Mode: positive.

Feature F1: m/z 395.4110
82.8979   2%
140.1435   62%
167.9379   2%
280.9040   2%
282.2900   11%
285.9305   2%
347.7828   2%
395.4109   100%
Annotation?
[M+H]+ of C24H50N4; best candidate, uncertain: HALS: 61260-55-7, CC1(C)CC(NCCCCCCNC2CC(C)(C)NC(C)(C)C2)CC(C)(C)N1. Estimated probability 0.57. It comes off at 142 s.
Assigned peaks: 395.4109 = C24H51N4+ precursor; 282.2900 = C17H36N3+; 140.1435 = C9H18N+
Possible structures for C24H50N4 [M+H]+ (probability): HALS: 61260-55-7, CC1(C)CC(NCCCCCCNC2CC(C)(C)NC(C)(C)C2)CC(C)(C)N1 0.57; CC1(C)CC(N2C(C)(C)CC(NCCCCCCN)CC2(C)C)CC(C)(C)N1 0.04; CCCCNC1CC(C)(C)NC(C)(C2(C)CC(NCCCC)CC(C)(C)N2)C1 0.03; not listed 0.36

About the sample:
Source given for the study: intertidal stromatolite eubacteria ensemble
Instrument: Q Exactive
Preparation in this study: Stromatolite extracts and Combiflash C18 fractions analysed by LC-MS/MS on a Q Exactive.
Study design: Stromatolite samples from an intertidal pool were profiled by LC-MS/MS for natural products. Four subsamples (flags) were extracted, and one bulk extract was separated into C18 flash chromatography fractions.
Setting: intertidal pool
Dataset: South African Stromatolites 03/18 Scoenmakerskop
